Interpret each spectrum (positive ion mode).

{"spectrum_id": "F1", "pepmass": 207.1380, "ions": [[91.0542, 37, "C7H7+"], [93.0699, 22, "C7H9+"], [105.0699, 26, "C8H9+"], [107.0854, 22, "C8H11+"], [109.0649, 20, "C7H9O+ (C6H10O lost)"], [119.0491, 69, "C8H7O+ (C5H12O lost)"], [119.0855, 32, "C9H11+ (C4H8O2 lost)"], [121.0647, 25, "C8H9O+ (C5H10O lost)"], [123.0804, 28, "C8H11O+ (C5H8O lost)"], [133.1011, 20, "C10H13+ (C3H6O2 lost)"], [136.0519, 27, "C8H8O2+•"], [147.0439, 77], [147.1167, 37, "C11H15+ (C2H4O2 lost)"], [149.0599, 20, "C9H9O2+ (C4H10 lost)"], [149.0961, 66, "C10H13O+ (C3H6O lost)"], [151.0753, 53, "C9H11O2+ (C4H8 lost)"], [164.0467, 87], [165.1273, 20, "C11H17O+ (C2H2O lost)"], [179.0703, 100], [189.1273, 27, "C13H17O+ (H2O lost)"], [192.0416, 30], [207.1378, 99, "C13H19O2+ (precursor)"]]}
-> Ion formula C13H19O2+; adduct and structure open. It comes off at 4.3 min.

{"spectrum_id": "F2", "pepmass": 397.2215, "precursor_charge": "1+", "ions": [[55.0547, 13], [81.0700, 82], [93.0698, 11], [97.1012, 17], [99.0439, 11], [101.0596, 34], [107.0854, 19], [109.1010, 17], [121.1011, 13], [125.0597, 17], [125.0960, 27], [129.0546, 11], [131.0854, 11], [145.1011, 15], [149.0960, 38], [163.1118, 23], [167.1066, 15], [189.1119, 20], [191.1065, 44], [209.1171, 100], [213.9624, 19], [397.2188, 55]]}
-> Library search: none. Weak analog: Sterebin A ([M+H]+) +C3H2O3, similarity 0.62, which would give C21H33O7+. Candidate ion formulas, none certain: C21H33O7+, score 0.75. Assuming C21H33O7+: peaks explained: 209.1171 C12H17O3+, 191.1065 C12H15O2+, 189.1119 C9H17O4+, 167.1066 C10H15O2+, 163.1118 C11H15O+, 149.0960 C10H13O+, 145.1011 C11H13+, 131.0854 C10H11+, 129.0546 C6H9O3+, 125.0960 C8H13O+, 125.0597 C7H9O2+, 109.1010 C8H13+, 107.0854 C8H11+, 101.0596 C5H9O2+, 99.0439 C5H7O2+, 97.1012 C7H13+, 93.0698 C7H9+, 81.0700 C6H9+, 55.0547 C4H7+. It comes off at 4.5 min.

{"spectrum_id": "F3", "pepmass": 149.1324, "precursor_charge": "1+", "ions": [[67.0545, 15, "C5H7+ (C6H10 lost)"], [69.0701, 8, "C5H9+ (C6H8 lost)"], [79.0543, 16, "C6H7+ (C5H10 lost)"], [81.0700, 38, "C6H9+ (C5H8 lost)"], [91.0541, 8, "C7H7+ (C4H10 lost)"], [93.0698, 46, "C7H9+ (C4H8 lost)"], [95.0490, 5], [95.0854, 6, "C7H11+ (C4H6 lost)"], [105.0334, 100], [107.0854, 44, "C8H11+ (C3H6 lost)"], [121.1011, 21], [131.0854, 8], [149.1324, 85, "C11H17+ (precursor)"]]}
-> Ion formula C11H17+; adduct and structure open. It comes off at 4.4 min.

{"spectrum_id": "F4", "pepmass": 359.2581, "precursor_charge": "1+", "ions": [[81.0700, 43, "C6H9+"], [93.0699, 46, "C7H9+"], [95.0855, 45, "C7H11+"], [107.0855, 77, "C8H11+"], [109.0647, 51, "C7H9O+"], [109.1011, 54, "C8H13+"], [119.0854, 47, "C9H11+"], [121.1012, 47], [123.0804, 47, "C8H11O+"], [125.0961, 100, "C8H13O+"], [127.1117, 52, "C8H15O+"], [133.1010, 53, "C10H13+"], [135.0803, 44, "C9H11O+"], [145.1012, 48, "C11H13+"], [147.1168, 50, "C11H15+"], [149.0961, 51, "C10H13O+"], [159.1170, 42, "C12H15+"], [163.1120, 49, "C11H15O+"], [171.1164, 40, "C13H15+"], [189.1273, 53, "C13H17O+"], [265.1042, 66], [359.2582, 92, "C23H35O3+ (precursor)"]]}
-> Best ion formula, uncertain: C23H35O3+. It comes off at 4.3 min.

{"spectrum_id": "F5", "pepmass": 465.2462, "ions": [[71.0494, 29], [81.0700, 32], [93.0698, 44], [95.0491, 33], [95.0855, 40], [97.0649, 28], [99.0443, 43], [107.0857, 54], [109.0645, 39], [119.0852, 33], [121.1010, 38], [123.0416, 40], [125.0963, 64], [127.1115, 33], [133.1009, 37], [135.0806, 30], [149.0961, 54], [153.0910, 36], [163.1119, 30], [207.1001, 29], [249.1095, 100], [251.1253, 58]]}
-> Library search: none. Formula: undetermined. Fragments with one fitting formula: 163.1119 C11H15O+, 153.0910 C9H13O2+, 149.0961 C10H13O+, 135.0806 C9H11O+, 133.1009 C10H13+, 127.1115 C8H15O+, 125.0963 C8H13O+, 119.0852 C9H11+, 109.0645 C7H9O+, 107.0857 C8H11+, 99.0443 C5H7O2+, 97.0649 C6H9O+, 95.0855 C7H11+, 95.0491 C6H7O+, 93.0698 C7H9+, 81.0700 C6H9+, 71.0494 C4H7O+. It comes off at 4.6 min.

{"spectrum_id": "F6", "pepmass": 405.2474, "precursor_charge": "1+", "ions": [[55.0547, 26, "C4H7+"], [67.0546, 15, "C5H7+"], [79.0543, 21, "C6H7+"], [81.0701, 16, "C6H9+"], [83.0855, 22, "C6H11+"], [93.0698, 12, "C7H9+"], [95.0854, 12, "C7H11+"], [97.1012, 76, "C7H13+"], [107.0855, 32, "C8H11+"], [109.0648, 12, "C7H9O+"], [111.0803, 12, "C7H11O+"], [125.0960, 100, "C8H13O+"], [135.0802, 14, "C9H11O+"], [143.1064, 17, "C8H15O2+"], [153.0908, 15, "C9H13O2+"], [171.1013, 19, "C9H15O3+"], [189.1119, 74, "C9H17O4+"], [217.1429, 33, "C11H21O4+"], [227.1274, 31, "C12H19O4+"], [245.1384, 32, "C12H21O5+"], [369.2273, 21, "C20H33O6+ (2 H2O lost)"], [387.2382, 65, "C20H35O7+ (H2O lost)"]]}
-> Best ion formula, uncertain: C20H37O8+. It comes off at 4.5 min.

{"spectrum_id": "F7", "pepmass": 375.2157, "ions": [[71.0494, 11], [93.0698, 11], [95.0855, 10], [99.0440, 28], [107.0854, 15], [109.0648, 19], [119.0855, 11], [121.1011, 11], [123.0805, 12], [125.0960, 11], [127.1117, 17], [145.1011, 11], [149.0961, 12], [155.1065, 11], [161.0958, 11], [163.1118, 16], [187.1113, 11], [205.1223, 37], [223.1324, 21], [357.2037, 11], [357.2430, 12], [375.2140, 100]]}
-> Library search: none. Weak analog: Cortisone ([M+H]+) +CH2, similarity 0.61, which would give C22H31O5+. Candidate ion formulas, none certain: C22H31O5+, score 0.90. Assuming C22H31O5+: peaks explained: 223.1324 C13H19O3+, 205.1223 C13H17O2+, 187.1113 C13H15O+, 163.1118 C11H15O+, 161.0958 C11H13O+, 155.1065 C9H15O2+, 149.0961 C10H13O+, 145.1011 C11H13+, 127.1117 C8H15O+, 125.0960 C8H13O+, 123.0805 C8H11O+, 119.0855 C9H11+, 109.0648 C7H9O+, 107.0854 C8H11+, 99.0440 C5H7O2+, 95.0855 C7H11+, 93.0698 C7H9+, 71.0494 C4H7O+. It comes off at 4.5 min.

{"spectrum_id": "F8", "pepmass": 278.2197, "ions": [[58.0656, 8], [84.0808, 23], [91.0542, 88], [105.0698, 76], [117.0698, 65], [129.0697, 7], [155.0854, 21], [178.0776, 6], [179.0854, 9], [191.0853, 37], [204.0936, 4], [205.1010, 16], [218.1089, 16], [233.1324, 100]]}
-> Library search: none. Formula: undetermined. Fragments with one fitting formula: 84.0808 C5H10N+, 58.0656 C3H8N+. Commonly read as 84.0808 (lysine or pipecolate immonium), though other structures fit. It comes off at 4.4 min.

{"spectrum_id": "F9", "pepmass": 409.2571, "precursor_charge": "1+", "ions": [[71.0494, 10, "C4H7O+"], [83.0493, 7, "C5H7O+"], [93.0700, 8, "C7H9+"], [95.0492, 7, "C6H7O+"], [95.0854, 9, "C7H11+"], [99.0440, 17, "C5H7O2+"], [107.0854, 11, "C8H11+"], [109.0648, 13, "C7H9O+"], [111.0803, 7, "C7H11O+"], [123.0804, 10, "C8H11O+"], [125.0960, 13, "C8H13O+"], [127.1115, 12, "C8H15O+"], [137.0960, 7, "C9H13O+"], [151.1118, 7, "C10H15O+"], [155.1069, 7, "C9H15O2+"], [163.1115, 8, "C11H15O+"], [165.0909, 7, "C10H13O2+"], [167.1065, 7, "C10H15O2+"], [205.1225, 10, "C13H17O2+"], [235.1309, 7], [335.2188, 11], [409.2563, 100, "C23H37O6+ (precursor)"]]}
-> Best ion formula, uncertain: C23H37O6+. This ion alone may not settle the call. It comes off at 4.4 min.

{"spectrum_id": "F10", "pepmass": 385.2580, "ions": [[55.0547, 20, "C4H7+"], [67.0545, 42, "C5H7+"], [69.0701, 18, "C5H9+"], [71.0858, 33, "C5H11+"], [81.0700, 25, "C6H9+"], [83.0855, 27, "C6H11+"], [93.0698, 26, "C7H9+"], [95.0855, 100, "C7H11+"], [97.1011, 36, "C7H13+"], [99.0803, 32, "C6H11O+"], [107.0855, 21, "C8H11+"], [109.1011, 70, "C8H13+"], [123.0804, 17, "C8H11O+"], [125.0960, 43, "C8H13O+"], [139.1116, 25, "C9H15O+"], [151.1116, 22, "C10H15O+"], [155.1062, 22, "C9H15O2+"], [173.1173, 31, "C9H17O3+"], [189.1121, 18, "C9H17O4+"], [229.1428, 26, "C12H21O4+"], [275.2003, 16, "C18H27O2+"], [293.2108, 56, "C18H29O3+ (C3H8O3 lost)"]]}
-> Best ion formula, uncertain: C21H37O6+. It comes off at 4.5 min.

{"spectrum_id": "F11", "pepmass": 435.1629, "ions": [[81.0699, 2, "C6H9+"], [93.0699, 2, "C7H9+"], [95.0856, 2, "C7H11+"], [97.0648, 2, "C6H9O+"], [99.0440, 2, "C5H7O2+"], [105.0698, 2, "C8H9+"], [107.0853, 2, "C8H11+"], [109.0647, 2, "C7H9O+"], [109.1009, 1, "C8H13+"], [111.0802, 2, "C7H11O+"], [121.1010, 2], [125.0960, 3, "C8H13O+"], [133.1013, 1, "C10H13+"], [145.1013, 2, "C11H13+"], [149.0961, 2, "C10H13O+"], [163.1118, 2, "C11H15O+"], [167.1069, 2, "C10H15O2+"], [183.1015, 1, "C10H15O3+"], [293.1358, 2, "C14H22NaO5+"], [377.2298, 10], [417.2679, 2], [435.1633, 100, "C20H28NaO9+ (precursor)"]]}
-> Best ion formula, uncertain: C20H28NaO9+. It comes off at 4.5 min.

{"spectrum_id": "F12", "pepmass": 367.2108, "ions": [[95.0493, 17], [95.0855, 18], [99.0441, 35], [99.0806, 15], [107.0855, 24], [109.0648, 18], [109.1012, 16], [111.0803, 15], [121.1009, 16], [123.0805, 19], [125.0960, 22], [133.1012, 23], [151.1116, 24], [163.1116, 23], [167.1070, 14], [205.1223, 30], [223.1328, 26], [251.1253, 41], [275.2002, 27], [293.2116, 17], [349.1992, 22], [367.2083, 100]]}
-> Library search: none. Formula: undetermined. Losses from the precursor: H2O to 349.1992. Fragments with one fitting formula: 167.1070 C10H15O2+, 163.1116 C11H15O+, 151.1116 C10H15O+, 133.1012 C10H13+, 125.0960 C8H13O+, 123.0805 C8H11O+, 111.0803 C7H11O+, 109.1012 C8H13+, 109.0648 C7H9O+, 107.0855 C8H11+, 99.0806 C6H11O+, 99.0441 C5H7O2+, 95.0855 C7H11+, 95.0493 C6H7O+. It comes off at 4.5 min.

{"spectrum_id": "F13", "pepmass": 261.1098, "precursor_charge": "1+", "ions": [[81.0700, 5, "C6H9+"], [93.0698, 8, "C7H9+"], [95.0854, 6, "C7H11+"], [105.0697, 6, "C8H9+"], [107.0856, 6, "C8H11+"], [119.0852, 7, "C9H11+"], [121.1011, 6], [131.0856, 5, "C10H11+"], [133.1010, 7, "C10H13+"], [135.0800, 4, "C9H11O+"], [145.1011, 9, "C11H13+"], [147.1170, 5, "C11H15+"], [149.0962, 5, "C10H13O+"], [157.1013, 5, "C12H13+"], [159.1170, 7, "C12H15+"], [161.1325, 4], [173.1325, 4], [175.1116, 7, "C12H15O+ (CH3NaO3 lost)"], [201.1268, 4], [201.1631, 5], [243.1744, 6], [261.1097, 100, "C13H18NaO4+ (precursor)"]]}
-> Ion C13H18NaO4+, likely [M+Na]+ of C13H18O4; structure open. It comes off at 4.5 min.

{"spectrum_id": "F14", "pepmass": 331.1158, "precursor_charge": "1+", "ions": [[71.0495, 3, "C4H7O+"], [93.0699, 3, "C7H9+"], [95.0491, 3, "C6H7O+"], [95.0855, 3, "C7H11+"], [99.0440, 7, "C5H7O2+"], [105.0702, 3, "C8H9+"], [107.0853, 3, "C8H11+"], [109.0651, 3, "C7H9O+"], [119.0855, 3, "C9H11+"], [123.0416, 4, "C5H8NaO2+"], [131.0855, 3, "C10H11+"], [132.0544, 10], [133.1011, 3, "C10H13+"], [145.1008, 3, "C11H13+"], [147.1166, 8, "C11H15+"], [149.0962, 4, "C10H13O+"], [161.0959, 3, "C11H13O+"], [175.0730, 15, "C9H12NaO2+"], [175.1120, 2, "C12H15O+"], [187.1116, 3, "C13H15O+"], [313.1792, 2], [331.1156, 100, "C16H20NaO6+ (precursor)"]]}
-> Ion C16H20NaO6+, likely [M+Na]+ of C16H20O6; structure open. It comes off at 4.5 min.

{"spectrum_id": "F15", "pepmass": 295.1541, "ions": [[71.0494, 47, "C4H7O+"], [81.0700, 39, "C6H9+"], [93.0699, 38, "C7H9+"], [95.0855, 57, "C7H11+"], [99.0805, 30, "C6H11O+"], [107.0855, 74, "C8H11+"], [109.1011, 47, "C8H13+"], [121.0284, 35, "C7H5O2+"], [121.1011, 47], [125.0960, 50, "C8H13O+"], [127.1116, 100, "C8H15O+"], [133.1011, 39, "C10H13+"], [137.0597, 83, "C8H9O2+"], [155.1065, 52, "C9H15O2+"], [173.1324, 59, "C13H17+"], [179.0702, 57, "C10H11O3+"], [191.1065, 94, "C12H15O2+"], [191.1429, 46, "C13H19O+"], [209.1173, 62, "C12H17O3+ (C4H6O2 lost)"], [209.1532, 51, "C13H21O2+ (C3H2O3 lost)"], [225.0755, 47, "C11H13O5+ (C5H10 lost)"], [277.2158, 46]]}
-> Ion C16H23O5+, likely [M+H]+ of C16H22O5; structure open. A better scan would help confirm this. It comes off at 4.4 min.
Ranked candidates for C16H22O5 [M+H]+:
- 2-[2-(2-prop-2-enoxyethoxy)ethoxy]ethyl benzoate, C=CCOCCOCCOCCOC(=O)c1ccccc1 (10%)
- other (90%)

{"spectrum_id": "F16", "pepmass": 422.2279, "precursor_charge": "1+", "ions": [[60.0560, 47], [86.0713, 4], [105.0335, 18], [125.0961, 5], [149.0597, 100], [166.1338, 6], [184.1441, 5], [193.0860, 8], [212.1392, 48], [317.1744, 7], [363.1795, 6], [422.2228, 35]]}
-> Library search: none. Candidate ion formulas, none certain: C21H32N3O6+, score 0.29. Fragments with one fitting formula: 166.1338 C9H16N3+. It comes off at 4.4 min.

{"spectrum_id": "F17", "pepmass": 437.2143, "ions": [[81.0700, 4, "C6H9+"], [93.0698, 5, "C7H9+"], [95.0492, 4, "C6H7O+"], [99.0436, 5, "C5H7O2+"], [107.0854, 5, "C8H11+"], [109.0646, 5, "C7H9O+"], [109.1013, 4, "C8H13+"], [111.0804, 4, "C7H11O+"], [119.0852, 4, "C9H11+"], [121.1011, 5], [123.0804, 5, "C8H11O+"], [125.0960, 8, "C8H13O+"], [133.1012, 7, "C10H13+"], [135.0802, 3, "C9H11O+"], [141.0906, 3, "C8H13O2+"], [147.1167, 4, "C11H15+"], [149.0961, 3, "C10H13O+"], [165.1272, 4, "C11H17O+"], [175.1117, 4, "C12H15O+"], [377.1564, 13, "C18H26NaO7+ (C3H8O lost)"], [419.2768, 3], [437.2142, 100, "C21H34NaO8+ (precursor)"]]}
-> Ion C21H34NaO8+, likely [M+Na]+ of C21H34O8; structure open. It comes off at 4.5 min.

{"spectrum_id": "F18", "pepmass": 393.2634, "ions": [[71.0495, 49, "C4H7O+"], [93.0698, 52, "C7H9+"], [95.0854, 54, "C7H11+"], [99.0440, 91, "C5H7O2+"], [107.0855, 90, "C8H11+"], [109.0647, 69, "C7H9O+"], [109.1011, 46, "C8H13+"], [121.1011, 66], [123.0803, 73, "C8H11O+"], [125.0961, 100, "C8H13O+"], [127.1116, 75, "C8H15O+"], [133.1010, 45, "C10H13+"], [135.0805, 52, "C9H11O+"], [139.0753, 72, "C8H11O2+"], [145.1014, 56, "C11H13+"], [149.0958, 55, "C10H13O+"], [155.1065, 57, "C9H15O2+"], [161.0962, 44, "C11H13O+"], [163.1115, 79, "C11H15O+"], [205.1223, 76, "C13H17O2+"], [375.2556, 47], [393.2610, 62, "C23H37O5+ (precursor)"]]}
-> Ion formula C23H37O5+; adduct and structure open. A better scan would help confirm this. It comes off at 4.4 min.

{"spectrum_id": "F19", "pepmass": 551.3185, "precursor_charge": "1+", "ions": [[60.0559, 10], [93.0694, 8, "C7H9+"], [99.0438, 9, "C5H7O2+"], [109.0646, 8, "C7H9O+"], [123.0414, 11, "C5H8NaO2+"], [125.0962, 15, "C8H13O+"], [163.1116, 8, "C11H15O+"], [191.1045, 11, "C10H16NaO2+"], [207.0998, 13, "C10H16NaO3+"], [225.1089, 16, "C10H18NaO4+"], [249.1460, 9, "C13H22NaO3+"], [251.1249, 14, "C12H20NaO4+"], [265.1415, 9, "C13H22NaO4+"], [309.1658, 15], [335.1458, 9, "C16H24NaO6+"], [335.1828, 27, "C17H28NaO5+"], [349.1980, 7, "C18H30NaO5+"], [351.1768, 8, "C17H28NaO6+"], [393.2234, 14, "C20H34NaO6+"], [435.2339, 23, "C22H36NaO7+"], [493.2760, 12, "C25H42NaO8+ (C3H6O lost)"], [551.3179, 100, "C28H48NaO9+ (precursor)"]]}
-> Best ion formula, uncertain: C28H48NaO9+. It comes off at 4.4 min.

{"spectrum_id": "F20", "pepmass": 451.2665, "precursor_charge": "1+", "ions": [[60.0561, 2], [81.0700, 2, "C6H9+"], [93.0696, 2, "C7H9+"], [95.0853, 2, "C7H11+"], [99.0439, 3, "C5H7O2+"], [107.0853, 2, "C8H11+"], [109.0649, 2, "C7H9O+"], [123.0804, 2, "C8H11O+"], [125.0958, 4, "C8H13O+"], [135.0801, 2, "C9H11O+"], [165.0907, 2, "C10H13O2+"], [195.0999, 2, "C9H16NaO3+"], [235.0939, 3, "C11H16NaO4+"], [249.1460, 2, "C13H22NaO3+"], [251.1252, 13, "C12H20NaO4+"], [291.1562, 5, "C15H24NaO4+"], [293.1360, 2, "C14H22NaO5+"], [309.1670, 13, "C15H26NaO5+"], [335.1826, 9, "C17H28NaO5+"], [393.2246, 4, "C20H34NaO6+ (C3H6O lost)"], [433.2563, 6, "C23H38NaO6+ (H2O lost)"], [451.2667, 100, "C23H40NaO7+ (precursor)"]]}
-> Ion C23H40NaO7+, likely [M+Na]+ of C23H40O7; structure open. A better scan would help confirm this. It comes off at 4.4 min.

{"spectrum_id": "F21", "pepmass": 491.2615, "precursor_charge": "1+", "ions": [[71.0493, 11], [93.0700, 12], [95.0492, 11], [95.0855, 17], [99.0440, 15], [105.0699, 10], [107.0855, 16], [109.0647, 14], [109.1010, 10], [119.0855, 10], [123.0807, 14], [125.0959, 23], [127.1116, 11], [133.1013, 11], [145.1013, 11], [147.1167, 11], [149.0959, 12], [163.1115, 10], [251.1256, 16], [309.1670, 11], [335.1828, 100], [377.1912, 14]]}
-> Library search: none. Candidate ion formulas, none certain: C25H40NaO8+, score 0.13. Fragments with one fitting formula: 163.1115 C11H15O+, 149.0959 C10H13O+, 147.1167 C11H15+, 145.1013 C11H13+, 133.1013 C10H13+, 127.1116 C8H15O+, 125.0959 C8H13O+, 123.0807 C8H11O+, 119.0855 C9H11+, 109.1010 C8H13+, 109.0647 C7H9O+, 107.0855 C8H11+, 105.0699 C8H9+, 99.0440 C5H7O2+, 95.0855 C7H11+, 95.0492 C6H7O+, 93.0700 C7H9+, 71.0493 C4H7O+. It comes off at 4.6 min.

{"spectrum_id": "F22", "pepmass": 500.3793, "precursor_charge": "1+", "ions": [[57.0340, 7, "C3H5O+"], [59.0496, 100, "C3H7O+"], [117.0910, 39, "C6H13O2+"], [175.1329, 14, "C9H19O3+"]]}
-> Likely PPG (8), CC(O)COC(C)COC(C)COC(C)COC(C)COC(C)COC(C)COC(C)CO (C24H50O9, [M+NH4]+). Likely class: Organooxygen compounds. It comes off at 4.6 min.
Ranked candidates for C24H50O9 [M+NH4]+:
- PPG (8), CC(O)COC(C)COC(C)COC(C)COC(C)COC(C)COC(C)COC(C)CO (72%)
- CC(O)COC(C)COC(C)COC(C)COCC(C)OCC(C)OCC(C)OCC(C)O (6%)
- other (22%)

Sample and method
Source given for the study: environmental samples
Mass spectrometer: Q Exactive
Study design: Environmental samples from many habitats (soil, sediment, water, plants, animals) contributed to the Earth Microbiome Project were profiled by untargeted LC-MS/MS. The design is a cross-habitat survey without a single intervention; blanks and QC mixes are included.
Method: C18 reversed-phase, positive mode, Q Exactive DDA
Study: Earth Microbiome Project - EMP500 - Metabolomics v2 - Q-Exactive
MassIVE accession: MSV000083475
